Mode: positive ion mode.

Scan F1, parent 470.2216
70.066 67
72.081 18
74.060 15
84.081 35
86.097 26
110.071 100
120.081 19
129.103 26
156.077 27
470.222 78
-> By mass alone: 156.077 C6H10N3O2+, 120.081 C8H10N+, 110.071 C5H8N3+, 86.097 C5H12N+, 84.081 C5H10N+, 74.060 C3H8NO+, 72.081 C4H10N+, 70.066 C4H8N+. It comes off at 0.6 min.

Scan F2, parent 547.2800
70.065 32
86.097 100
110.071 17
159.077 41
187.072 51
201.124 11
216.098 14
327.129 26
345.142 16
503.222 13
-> By mass alone: 159.077 C6H11N2O3+, 110.071 C5H8N3+, 86.097 C5H12N+, 70.065 C4H8N+. It comes off at 1.0 min.

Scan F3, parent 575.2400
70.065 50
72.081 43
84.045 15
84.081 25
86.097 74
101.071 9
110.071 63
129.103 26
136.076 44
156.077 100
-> Ion formula probably C23H36N8NaO6S+. Another ion of the same compound would help confirm this. (p = 0.80). It comes off at 2.1 min.
Peaks:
  70.065 C4H8N+
  72.081 C4H10N+
  84.045 C4H6NO+
  84.081 C5H10N+
  86.097 C5H12N+
  101.071 C4H9N2O+
  110.071 C5H8N3+
  136.076 C8H10NO+
  156.077 C6H10N3O2+

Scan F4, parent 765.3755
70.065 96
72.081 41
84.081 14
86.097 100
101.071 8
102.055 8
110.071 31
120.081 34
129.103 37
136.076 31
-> Ion C32H54N8NaO12+, likely [M+Na]+ of C32H54N8O12; structure open. Another ion of the same compound would help confirm this. (p = 0.88). It comes off at 2.9 min.
Peaks:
  70.065 C4H8N+
  72.081 C4H10N+
  84.081 C5H10N+
  86.097 C5H12N+
  101.071 C4H9N2O+
  102.055 C4H8NO2+
  110.071 C5H8N3+
  120.081 C8H10N+
  136.076 C8H10NO+

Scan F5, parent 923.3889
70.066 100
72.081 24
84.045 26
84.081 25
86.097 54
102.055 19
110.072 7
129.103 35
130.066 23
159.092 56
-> By mass alone: 159.092 C10H11N2+, 130.066 C9H8N+, 102.055 C4H8NO2+, 86.097 C5H12N+, 84.081 C5H10N+, 84.045 C4H6NO+, 72.081 C4H10N+, 70.066 C4H8N+. It comes off at 3.3 min.

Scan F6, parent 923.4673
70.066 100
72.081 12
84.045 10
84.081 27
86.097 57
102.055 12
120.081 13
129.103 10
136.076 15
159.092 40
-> By mass alone: 159.092 C10H11N2+, 136.076 C8H10NO+, 120.081 C8H10N+, 102.055 C4H8NO2+, 86.097 C5H12N+, 84.081 C5H10N+, 84.045 C4H6NO+, 72.081 C4H10N+, 70.066 C4H8N+. It comes off at 3.3 min.

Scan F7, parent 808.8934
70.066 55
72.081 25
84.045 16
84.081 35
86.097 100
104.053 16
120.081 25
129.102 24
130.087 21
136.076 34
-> By mass alone: 136.076 C8H10NO+, 130.087 C6H12NO2+, 120.081 C8H10N+, 86.097 C5H12N+, 84.081 C5H10N+, 84.045 C4H6NO+, 72.081 C4H10N+, 70.066 C4H8N+. It comes off at 3.4 min.

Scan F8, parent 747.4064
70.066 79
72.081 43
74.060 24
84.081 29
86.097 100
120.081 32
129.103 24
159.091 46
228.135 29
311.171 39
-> By mass alone: 159.091 C10H11N2+, 120.081 C8H10N+, 86.097 C5H12N+, 84.081 C5H10N+, 74.060 C3H8NO+, 72.081 C4H10N+, 70.066 C4H8N+. It comes off at 3.5 min.

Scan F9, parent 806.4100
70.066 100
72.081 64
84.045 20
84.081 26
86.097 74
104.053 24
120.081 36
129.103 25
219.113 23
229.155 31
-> By mass alone: 120.081 C8H10N+, 86.097 C5H12N+, 84.081 C5H10N+, 84.045 C4H6NO+, 72.081 C4H10N+, 70.066 C4H8N+. It comes off at 3.5 min.

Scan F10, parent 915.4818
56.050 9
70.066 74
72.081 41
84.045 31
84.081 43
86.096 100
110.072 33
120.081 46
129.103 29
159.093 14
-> By mass alone: 120.081 C8H10N+, 110.072 C5H8N3+, 86.096 C5H12N+, 84.081 C5H10N+, 84.045 C4H6NO+, 72.081 C4H10N+, 70.066 C4H8N+, 56.050 C3H6N+. It comes off at 3.7 min.

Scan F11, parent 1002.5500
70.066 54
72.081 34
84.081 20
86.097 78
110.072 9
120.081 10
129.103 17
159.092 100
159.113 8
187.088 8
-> By mass alone: 159.092 C10H11N2+, 120.081 C8H10N+, 110.072 C5H8N3+, 86.097 C5H12N+, 84.081 C5H10N+, 72.081 C4H10N+, 70.066 C4H8N+. It comes off at 3.8 min.

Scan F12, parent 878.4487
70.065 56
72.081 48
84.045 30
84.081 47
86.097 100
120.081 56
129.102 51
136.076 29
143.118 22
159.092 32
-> By mass alone: 159.092 C10H11N2+, 143.118 C7H15N2O+, 136.076 C8H10NO+, 120.081 C8H10N+, 86.097 C5H12N+, 84.081 C5H10N+, 84.045 C4H6NO+, 72.081 C4H10N+, 70.065 C4H8N+. It comes off at 3.9 min.

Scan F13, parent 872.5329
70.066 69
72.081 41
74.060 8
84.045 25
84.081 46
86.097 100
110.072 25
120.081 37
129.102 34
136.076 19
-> By mass alone: 136.076 C8H10NO+, 120.081 C8H10N+, 110.072 C5H8N3+, 86.097 C5H12N+, 84.081 C5H10N+, 84.045 C4H6NO+, 74.060 C3H8NO+, 72.081 C4H10N+, 70.066 C4H8N+. It comes off at 4.0 min.

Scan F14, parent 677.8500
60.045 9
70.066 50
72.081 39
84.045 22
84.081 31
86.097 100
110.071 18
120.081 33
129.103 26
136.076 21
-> By mass alone: 136.076 C8H10NO+, 120.081 C8H10N+, 110.071 C5H8N3+, 86.097 C5H12N+, 84.081 C5H10N+, 84.045 C4H6NO+, 72.081 C4H10N+, 70.066 C4H8N+, 60.045 C2H6NO+. It comes off at 4.1 min.

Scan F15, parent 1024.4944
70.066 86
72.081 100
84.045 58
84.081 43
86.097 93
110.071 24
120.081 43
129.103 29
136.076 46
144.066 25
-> By mass alone: 144.066 C6H10NO3+, 136.076 C8H10NO+, 120.081 C8H10N+, 110.071 C5H8N3+, 86.097 C5H12N+, 84.081 C5H10N+, 84.045 C4H6NO+, 72.081 C4H10N+, 70.066 C4H8N+. It comes off at 4.3 min.

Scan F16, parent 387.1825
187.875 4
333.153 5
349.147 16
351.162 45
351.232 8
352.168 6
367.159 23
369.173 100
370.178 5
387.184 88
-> Formula candidates: C20H24FN4O3+ (57% of fragment height); C22H28ClN2O2+ (68% of fragment height). If right, neutral C20H23FN4O3, [M+H]+. Assuming C20H24FN4O3+: peaks explained: 369.173 C20H22FN4O2+, 351.162 C20H20FN4O+. Neutral losses: H2O to 369.173, 2 H2O to 351.162. It comes off at 4.3 min.

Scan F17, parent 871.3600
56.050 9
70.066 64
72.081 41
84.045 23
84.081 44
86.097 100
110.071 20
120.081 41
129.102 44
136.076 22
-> By mass alone: 136.076 C8H10NO+, 120.081 C8H10N+, 110.071 C5H8N3+, 86.097 C5H12N+, 84.081 C5H10N+, 84.045 C4H6NO+, 72.081 C4H10N+, 70.066 C4H8N+, 56.050 C3H6N+. It comes off at 4.4 min.

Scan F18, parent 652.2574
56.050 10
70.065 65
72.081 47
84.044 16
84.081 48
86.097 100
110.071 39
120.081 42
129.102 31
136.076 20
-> Formula candidates: C26H42N3O16+ (98% of fragment height). By mass alone: 136.076 C8H10NO+, 120.081 C8H10N+, 110.071 C5H8N3+, 86.097 C5H12N+, 84.081 C5H10N+, 84.044 C4H6NO+, 72.081 C4H10N+, 70.065 C4H8N+, 56.050 C3H6N+. It comes off at 4.4 min.

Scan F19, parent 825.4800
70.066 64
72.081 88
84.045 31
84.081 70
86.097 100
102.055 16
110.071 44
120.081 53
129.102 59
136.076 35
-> By mass alone: 136.076 C8H10NO+, 120.081 C8H10N+, 110.071 C5H8N3+, 102.055 C4H8NO2+, 86.097 C5H12N+, 84.081 C5H10N+, 84.045 C4H6NO+, 72.081 C4H10N+, 70.066 C4H8N+. It comes off at 4.4 min.

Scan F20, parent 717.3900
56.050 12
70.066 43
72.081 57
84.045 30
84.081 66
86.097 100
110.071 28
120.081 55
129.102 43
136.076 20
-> Formula candidates: C45H53N2O6+ (86% of fragment height). By mass alone: 136.076 C8H10NO+, 120.081 C8H10N+, 110.071 C5H8N3+, 86.097 C5H12N+, 84.081 C5H10N+, 84.045 C4H6NO+, 72.081 C4H10N+, 70.066 C4H8N+, 56.050 C3H6N+. It comes off at 4.5 min.

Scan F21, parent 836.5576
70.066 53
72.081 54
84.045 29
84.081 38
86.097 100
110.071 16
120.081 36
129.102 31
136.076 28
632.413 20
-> By mass alone: 136.076 C8H10NO+, 120.081 C8H10N+, 110.071 C5H8N3+, 86.097 C5H12N+, 84.081 C5H10N+, 84.045 C4H6NO+, 72.081 C4H10N+, 70.066 C4H8N+. It comes off at 4.7 min.

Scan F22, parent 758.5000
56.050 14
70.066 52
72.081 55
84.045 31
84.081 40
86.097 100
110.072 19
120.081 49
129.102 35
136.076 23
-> By mass alone: 136.076 C8H10NO+, 120.081 C8H10N+, 110.072 C5H8N3+, 86.097 C5H12N+, 84.081 C5H10N+, 84.045 C4H6NO+, 72.081 C4H10N+, 70.066 C4H8N+, 56.050 C3H6N+. It comes off at 4.8 min.

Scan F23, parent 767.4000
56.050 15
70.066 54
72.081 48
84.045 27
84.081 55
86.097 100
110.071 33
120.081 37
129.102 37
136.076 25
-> By mass alone: 136.076 C8H10NO+, 120.081 C8H10N+, 110.071 C5H8N3+, 86.097 C5H12N+, 84.081 C5H10N+, 84.045 C4H6NO+, 72.081 C4H10N+, 70.066 C4H8N+, 56.050 C3H6N+. It comes off at 5.0 min.

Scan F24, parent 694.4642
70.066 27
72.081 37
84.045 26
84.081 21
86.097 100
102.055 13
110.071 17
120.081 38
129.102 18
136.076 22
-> Formula candidates: C37H64N3O9+ (98% of fragment height). Assuming C37H64N3O9+: assigned ions: 136.076 C8H10NO+, 120.081 C8H10N+, 110.071 C5H8N3+, 102.055 C4H8NO2+, 86.097 C5H12N+, 84.081 C5H10N+, 84.045 C4H6NO+, 72.081 C4H10N+, 70.066 C4H8N+. It comes off at 5.2 min.

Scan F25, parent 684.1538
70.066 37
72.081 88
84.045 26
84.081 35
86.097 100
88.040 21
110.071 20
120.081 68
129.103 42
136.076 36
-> By mass alone: 136.076 C8H10NO+, 120.081 C8H10N+, 110.071 C5H8N3+, 88.040 C3H6NO2+, 86.097 C5H12N+, 84.081 C5H10N+, 84.045 C4H6NO+, 72.081 C4H10N+, 70.066 C4H8N+. It comes off at 5.3 min.

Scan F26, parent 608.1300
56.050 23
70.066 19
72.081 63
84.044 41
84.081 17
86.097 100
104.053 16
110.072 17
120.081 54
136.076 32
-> By mass alone: 136.076 C8H10NO+, 120.081 C8H10N+, 110.072 C5H8N3+, 86.097 C5H12N+, 84.081 C5H10N+, 84.044 C4H6NO+, 72.081 C4H10N+, 70.066 C4H8N+, 56.050 C3H6N+. It comes off at 5.3 min.

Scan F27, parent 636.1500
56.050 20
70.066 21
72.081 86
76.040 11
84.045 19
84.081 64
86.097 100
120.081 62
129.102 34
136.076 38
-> Formula candidates: C27H30N3O13S+ (92% of fragment height). By mass alone: 136.076 C8H10NO+, 120.081 C8H10N+, 86.097 C5H12N+, 84.081 C5H10N+, 84.045 C4H6NO+, 76.040 C2H6NO2+, 72.081 C4H10N+, 70.066 C4H8N+, 56.050 C3H6N+. It comes off at 5.3 min.

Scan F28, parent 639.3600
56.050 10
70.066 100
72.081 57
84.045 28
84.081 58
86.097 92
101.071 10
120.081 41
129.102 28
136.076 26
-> By mass alone: 136.076 C8H10NO+, 120.081 C8H10N+, 101.071 C4H9N2O+, 86.097 C5H12N+, 84.081 C5H10N+, 84.045 C4H6NO+, 72.081 C4H10N+, 70.066 C4H8N+, 56.050 C3H6N+. It comes off at 5.4 min.

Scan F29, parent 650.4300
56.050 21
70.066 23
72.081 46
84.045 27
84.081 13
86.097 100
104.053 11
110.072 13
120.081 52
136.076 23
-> By mass alone: 136.076 C8H10NO+, 120.081 C8H10N+, 110.072 C5H8N3+, 86.097 C5H12N+, 84.081 C5H10N+, 84.045 C4H6NO+, 72.081 C4H10N+, 70.066 C4H8N+, 56.050 C3H6N+. It comes off at 5.7 min.

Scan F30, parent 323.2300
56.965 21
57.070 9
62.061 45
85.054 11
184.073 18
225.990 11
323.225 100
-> By mass alone: 62.061 C2H8NO+, 57.070 C4H9+. It comes off at 6.7 min.

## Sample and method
Organism or sample type: Mus musculus
Instrument: Q Exactive
Material: ileum
Extract: methanol-water (1:1)
Method: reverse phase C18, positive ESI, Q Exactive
Study: ABX 3D Mouse Plates 1-16
Tags: 3DMouse
Repository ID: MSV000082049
